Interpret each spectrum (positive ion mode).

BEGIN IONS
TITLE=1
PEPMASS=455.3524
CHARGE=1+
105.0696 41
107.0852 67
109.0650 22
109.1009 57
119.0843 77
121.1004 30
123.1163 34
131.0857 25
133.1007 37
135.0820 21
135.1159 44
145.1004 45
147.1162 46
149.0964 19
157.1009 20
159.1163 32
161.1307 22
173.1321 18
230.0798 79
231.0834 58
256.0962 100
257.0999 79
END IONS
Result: Ion C30H47O3+, likely [M+H]+ of C30H46O3; structure open. Retention time: 13.0 min.
Annotated peaks: 173.1321 C13H17+; 159.1163 C12H15+; 157.1009 C12H13+; 149.0964 C10H13O+; 147.1162 C11H15+; 145.1004 C11H13+; 135.1159 C10H15+; 131.0857 C10H11+; 123.1163 C9H15+; 119.0843 C9H11+; 109.1009 C8H13+; 109.0650 C7H9O+; 107.0852 C8H11+; 105.0696 C8H9+

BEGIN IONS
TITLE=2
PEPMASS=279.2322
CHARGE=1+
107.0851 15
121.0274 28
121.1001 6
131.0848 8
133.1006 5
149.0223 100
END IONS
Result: Best ion formula, uncertain: C18H31O2+. Much of the strong signal is not assigned to this ion. Retention time: 12.7 min.

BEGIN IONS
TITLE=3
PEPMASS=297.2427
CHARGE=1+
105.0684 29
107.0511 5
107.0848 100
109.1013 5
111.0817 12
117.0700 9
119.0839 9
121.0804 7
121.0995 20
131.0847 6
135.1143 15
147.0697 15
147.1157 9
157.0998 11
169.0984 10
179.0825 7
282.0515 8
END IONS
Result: Best ion formula, uncertain: C18H33O3+. This ion alone may not settle the call. Retention time: 12.7 min.
Annotated peaks: 157.0998 C12H13+; 147.1157 C11H15+; 131.0847 C10H11+; 117.0700 C9H9+; 109.1013 C8H13+; 107.0848 C8H11+

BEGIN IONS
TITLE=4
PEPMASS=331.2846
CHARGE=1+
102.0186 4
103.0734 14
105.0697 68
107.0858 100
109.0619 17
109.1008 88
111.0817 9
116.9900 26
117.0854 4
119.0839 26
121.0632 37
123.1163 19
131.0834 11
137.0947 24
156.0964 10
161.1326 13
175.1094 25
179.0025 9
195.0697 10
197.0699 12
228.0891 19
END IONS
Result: Ion C19H39O4+, likely [M+H]+ of C19H38O4; structure open. Retention time: 12.8 min.
Annotated peaks: 161.1326 C12H17+; 137.0947 C9H13O+; 123.1163 C9H15+; 109.1008 C8H13+; 107.0858 C8H11+; 105.0697 C8H9+

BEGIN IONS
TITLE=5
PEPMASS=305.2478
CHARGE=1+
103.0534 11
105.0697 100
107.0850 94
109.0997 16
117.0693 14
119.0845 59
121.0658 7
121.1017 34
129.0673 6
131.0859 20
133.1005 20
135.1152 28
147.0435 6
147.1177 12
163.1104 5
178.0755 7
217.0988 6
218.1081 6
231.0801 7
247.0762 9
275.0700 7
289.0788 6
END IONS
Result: Best ion formula, uncertain: C20H33O2+. Retention time: 13.0 min.
Annotated peaks: 163.1104 C11H15O+; 131.0859 C10H11+; 119.0845 C9H11+; 117.0693 C9H9+; 107.0850 C8H11+; 105.0697 C8H9+; 103.0534 C8H7+

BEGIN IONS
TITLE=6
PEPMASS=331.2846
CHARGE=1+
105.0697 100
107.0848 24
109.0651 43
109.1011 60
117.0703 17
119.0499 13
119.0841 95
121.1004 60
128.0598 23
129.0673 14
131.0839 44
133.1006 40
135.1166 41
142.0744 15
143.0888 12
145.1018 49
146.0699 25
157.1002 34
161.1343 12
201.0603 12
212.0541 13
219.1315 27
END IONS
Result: Best ion formula, uncertain: C19H39O4+. Retention time: 12.9 min.
Annotated peaks: 135.1166 C10H15+; 119.0841 C9H11+; 117.0703 C9H9+; 109.1011 C8H13+; 109.0651 C7H9O+; 107.0848 C8H11+; 105.0697 C8H9+

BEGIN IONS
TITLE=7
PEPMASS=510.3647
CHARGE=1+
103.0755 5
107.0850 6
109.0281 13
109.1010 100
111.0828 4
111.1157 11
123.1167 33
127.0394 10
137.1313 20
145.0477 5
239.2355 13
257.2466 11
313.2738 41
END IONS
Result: Tentatively the lipid MGMG 16:0 (C25H48O9, [M+NH4]+). Retention time: 12.8 min.
Annotated peaks: 313.2738 C19H37O3+; 257.2466 C16H33O2+; 239.2355 C16H31O+; 137.1313 C10H17+; 127.0394 C6H7O3+; 123.1167 C9H15+; 111.1157 C8H15+; 109.1010 C8H13+; 109.0281 C6H5O2+; 107.0850 C8H11+; 103.0755 C5H11O2+

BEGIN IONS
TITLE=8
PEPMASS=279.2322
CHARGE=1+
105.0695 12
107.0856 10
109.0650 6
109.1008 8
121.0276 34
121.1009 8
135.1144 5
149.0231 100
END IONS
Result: Ion C18H31O2+, likely [M+H]+ of C18H30O2; structure open. Much of the strong signal is not assigned to this ion. Retention time: 12.7 min.

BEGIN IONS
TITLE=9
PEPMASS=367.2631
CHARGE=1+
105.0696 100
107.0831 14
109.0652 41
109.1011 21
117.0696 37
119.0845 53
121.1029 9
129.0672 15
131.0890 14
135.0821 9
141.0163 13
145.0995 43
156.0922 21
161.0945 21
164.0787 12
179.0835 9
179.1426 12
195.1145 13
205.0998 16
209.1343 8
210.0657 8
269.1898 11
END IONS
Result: Best ion formula, uncertain: C25H35O2+. Retention time: 12.6 min.
Ranked candidates for C25H34O2 [M+H]+: 46% Quingestanol, C#CC1(O)CCC2C3CC=C4C=C(OC5CCCC5)CCC4C3CCC21C; 54% none of these
Annotated peaks: 269.1898 C19H25O+; 179.1426 C12H19O+; 156.0922 C12H12+•; 119.0845 C9H11+; 117.0696 C9H9+; 109.1011 C8H13+; 109.0652 C7H9O+; 105.0696 C8H9+

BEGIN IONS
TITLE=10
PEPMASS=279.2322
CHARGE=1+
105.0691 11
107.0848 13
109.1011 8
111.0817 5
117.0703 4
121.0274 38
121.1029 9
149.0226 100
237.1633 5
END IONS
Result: Ion C18H31O2+, likely [M+H]+ of C18H30O2; structure open. Much of the strong signal is not assigned to this ion. Retention time: 12.8 min.

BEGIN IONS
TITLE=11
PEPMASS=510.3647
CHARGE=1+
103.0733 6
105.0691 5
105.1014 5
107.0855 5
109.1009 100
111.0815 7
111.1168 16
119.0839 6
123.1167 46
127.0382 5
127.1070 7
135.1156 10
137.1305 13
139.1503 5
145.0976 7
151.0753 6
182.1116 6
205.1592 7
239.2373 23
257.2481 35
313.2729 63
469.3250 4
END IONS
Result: Tentatively the lipid MGMG 16:0 (C25H48O9, [M+NH4]+). Retention time: 12.9 min.
Annotated peaks: 313.2729 C19H37O3+; 257.2481 C16H33O2+; 239.2373 C16H31O+; 205.1592 C14H21O+; 151.0753 C9H11O2+; 135.1156 C10H15+; 127.0382 C6H7O3+; 123.1167 C9H15+; 111.1168 C8H15+; 109.1009 C8H13+; 107.0855 C8H11+; 105.0691 C8H9+

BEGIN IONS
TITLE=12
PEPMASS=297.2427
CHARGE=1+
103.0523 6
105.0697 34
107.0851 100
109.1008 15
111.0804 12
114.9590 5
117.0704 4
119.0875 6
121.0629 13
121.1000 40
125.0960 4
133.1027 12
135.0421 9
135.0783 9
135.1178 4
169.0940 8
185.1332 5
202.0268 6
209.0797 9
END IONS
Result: Best ion formula, uncertain: C18H33O3+. This ion alone may not settle the call. Retention time: 12.7 min.
Annotated peaks: 125.0960 C8H13O+; 117.0704 C9H9+; 111.0804 C7H11O+; 109.1008 C8H13+; 107.0851 C8H11+; 105.0697 C8H9+

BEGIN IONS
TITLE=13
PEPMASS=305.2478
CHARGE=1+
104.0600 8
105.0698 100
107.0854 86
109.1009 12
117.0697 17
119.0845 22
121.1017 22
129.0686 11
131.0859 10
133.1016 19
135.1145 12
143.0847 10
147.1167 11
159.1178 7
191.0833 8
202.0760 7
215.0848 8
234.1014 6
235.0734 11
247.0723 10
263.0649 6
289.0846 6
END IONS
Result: Best ion formula, uncertain: C20H33O2+. Retention time: 13.0 min.
Annotated peaks: 147.1167 C11H15+; 143.0847 C11H11+; 131.0859 C10H11+; 129.0686 C10H9+; 119.0845 C9H11+; 117.0697 C9H9+; 109.1009 C8H13+; 107.0854 C8H11+; 105.0698 C8H9+

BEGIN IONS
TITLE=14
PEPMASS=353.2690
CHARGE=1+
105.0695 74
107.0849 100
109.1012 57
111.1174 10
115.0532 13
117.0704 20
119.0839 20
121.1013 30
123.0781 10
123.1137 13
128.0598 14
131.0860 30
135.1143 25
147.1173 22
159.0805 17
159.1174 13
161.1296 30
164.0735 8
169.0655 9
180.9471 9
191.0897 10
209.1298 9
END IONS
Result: Tentatively the lipid MG 18:3 (C21H36O4, [M+H]+). Retention time: 13.0 min.
Annotated peaks: 159.0805 C11H11O+; 131.0860 C10H11+; 117.0704 C9H9+; 115.0532 C9H7+; 111.1174 C8H15+; 109.1012 C8H13+; 107.0849 C8H11+; 105.0695 C8H9+

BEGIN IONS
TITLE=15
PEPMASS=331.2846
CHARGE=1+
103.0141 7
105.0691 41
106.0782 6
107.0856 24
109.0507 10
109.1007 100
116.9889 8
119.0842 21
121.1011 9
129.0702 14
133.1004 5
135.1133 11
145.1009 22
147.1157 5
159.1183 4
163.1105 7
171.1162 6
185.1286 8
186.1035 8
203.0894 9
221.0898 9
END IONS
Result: Best ion formula, uncertain: C19H39O4+. Retention time: 12.8 min.
Ranked candidates for C19H38O4 [M+H]+: 4% methyl 9,12-dihydroxyoctadecanoate, CCCCCCC(O)CCC(O)CCCCCCCC(=O)OC; 3% methyl 9,10-dihydroxyoctadecanoate, CCCCCCCCC(O)C(O)CCCCCCCC(=O)OC; 3% methyl 9,11-dihydroxyoctadecanoate, CCCCCCCC(O)CC(O)CCCCCCCC(=O)OC; 90% none of these
Annotated peaks: 163.1105 C11H15O+; 147.1157 C11H15+; 145.1009 C11H13+; 119.0842 C9H11+; 109.1007 C8H13+; 107.0856 C8H11+; 105.0691 C8H9+

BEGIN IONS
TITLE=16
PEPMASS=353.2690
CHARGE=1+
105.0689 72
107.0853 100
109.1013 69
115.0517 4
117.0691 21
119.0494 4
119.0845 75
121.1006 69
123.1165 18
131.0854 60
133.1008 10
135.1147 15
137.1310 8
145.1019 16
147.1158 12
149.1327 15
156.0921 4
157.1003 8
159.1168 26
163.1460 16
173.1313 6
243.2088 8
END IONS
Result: Likely the lipid MG 18:3 (C21H36O4, [M+H]+). Retention time: 12.9 min.
Annotated peaks: 243.2088 C18H27+; 173.1313 C13H17+; 159.1168 C12H15+; 157.1003 C12H13+; 149.1327 C11H17+; 147.1158 C11H15+; 137.1310 C10H17+; 131.0854 C10H11+; 123.1165 C9H15+; 119.0845 C9H11+; 119.0494 C8H7O+; 117.0691 C9H9+; 109.1013 C8H13+; 107.0853 C8H11+; 105.0689 C8H9+

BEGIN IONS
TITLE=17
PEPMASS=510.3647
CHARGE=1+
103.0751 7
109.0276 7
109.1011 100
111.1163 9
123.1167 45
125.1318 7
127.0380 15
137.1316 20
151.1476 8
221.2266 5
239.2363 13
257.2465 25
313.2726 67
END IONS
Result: Tentatively the lipid MGMG 16:0 (C25H48O9, [M+NH4]+). Retention time: 12.8 min.
Annotated peaks: 313.2726 C19H37O3+; 257.2465 C16H33O2+; 239.2363 C16H31O+; 221.2266 C16H29+; 151.1476 C11H19+; 137.1316 C10H17+; 127.0380 C6H7O3+; 125.1318 C9H17+; 123.1167 C9H15+; 111.1163 C8H15+; 109.1011 C8H13+; 109.0276 C6H5O2+; 103.0751 C5H11O2+

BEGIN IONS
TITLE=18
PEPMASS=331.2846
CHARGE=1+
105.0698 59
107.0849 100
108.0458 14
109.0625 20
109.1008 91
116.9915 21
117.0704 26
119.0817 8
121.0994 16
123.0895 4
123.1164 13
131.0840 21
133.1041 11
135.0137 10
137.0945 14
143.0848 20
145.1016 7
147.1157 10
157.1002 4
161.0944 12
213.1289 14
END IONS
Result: Ion C19H39O4+, likely [M+H]+ of C19H38O4; structure open. Retention time: 12.8 min.
Annotated peaks: 147.1157 C11H15+; 145.1016 C11H13+; 123.1164 C9H15+; 117.0704 C9H9+; 109.1008 C8H13+; 107.0849 C8H11+; 105.0698 C8H9+

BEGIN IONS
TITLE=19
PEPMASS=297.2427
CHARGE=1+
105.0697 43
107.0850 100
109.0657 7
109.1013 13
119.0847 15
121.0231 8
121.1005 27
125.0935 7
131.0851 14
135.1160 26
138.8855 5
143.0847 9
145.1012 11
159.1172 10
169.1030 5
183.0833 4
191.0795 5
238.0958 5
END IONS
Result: Ion C18H33O3+, likely [M+H]+ of C18H32O3; structure open. Retention time: 12.7 min.
Annotated peaks: 159.1172 C12H15+; 145.1012 C11H13+; 143.0847 C11H11+; 135.1160 C10H15+; 131.0851 C10H11+; 119.0847 C9H11+; 109.1013 C8H13+; 107.0850 C8H11+; 105.0697 C8H9+

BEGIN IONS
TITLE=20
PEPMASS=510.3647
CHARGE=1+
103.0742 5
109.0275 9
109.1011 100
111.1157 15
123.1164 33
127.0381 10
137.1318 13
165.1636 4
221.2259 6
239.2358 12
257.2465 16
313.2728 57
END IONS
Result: Tentatively the lipid MGMG 16:0 (C25H48O9, [M+NH4]+). Retention time: 12.8 min.
Annotated peaks: 313.2728 C19H37O3+; 257.2465 C16H33O2+; 239.2358 C16H31O+; 221.2259 C16H29+; 165.1636 C12H21+; 137.1318 C10H17+; 127.0381 C6H7O3+; 123.1164 C9H15+; 111.1157 C8H15+; 109.1011 C8H13+; 109.0275 C6H5O2+; 103.0742 C5H11O2+

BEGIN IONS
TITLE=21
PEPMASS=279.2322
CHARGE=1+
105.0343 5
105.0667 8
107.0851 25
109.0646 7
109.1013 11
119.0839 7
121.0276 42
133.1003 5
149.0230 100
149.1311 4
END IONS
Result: Ion C18H31O2+, likely [M+H]+ of C18H30O2; structure open. Much of the strong signal is not assigned to this ion. Retention time: 12.7 min.

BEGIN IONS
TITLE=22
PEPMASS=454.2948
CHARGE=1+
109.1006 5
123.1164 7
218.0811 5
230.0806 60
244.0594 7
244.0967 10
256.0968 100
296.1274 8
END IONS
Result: Tentatively sambutoxin, CCC(C)CC(C)C=C(C)C1OC(c2c(O)c(-c3ccc(O)cc3)cn(C)c2=O)CCC1C or a related isomer (C28H39NO4, [M+H]+). Retention time: 13.0 min.
Ranked candidates for C28H39NO4 [M+H]+: 39% sambutoxin, CCC(C)CC(C)C=C(C)C1OC(c2c(O)c(-c3ccc(O)cc3)cn(C)c2=O)CCC1C; 61% none of these
Annotated peaks: 296.1274 C18H18NO3+; 256.0968 C15H14NO3+; 244.0967 C14H14NO3+; 244.0594 C13H10NO4+; 230.0806 C13H12NO3+; 218.0811 C12H12NO3+; 123.1164 C9H15+; 109.1006 C8H13+

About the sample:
Organism: Oldenlandia diffusa
Instrument: 6545 Q-TOF LC/MS
Preparation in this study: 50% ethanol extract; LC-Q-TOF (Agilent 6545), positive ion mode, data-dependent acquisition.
Sample: extract: 50% ethanol; material: herbal medicine (traditional Chinese medicine) extract
Dataset: TCM BHSSC 50% EtOH extract Positive ion data
Accession: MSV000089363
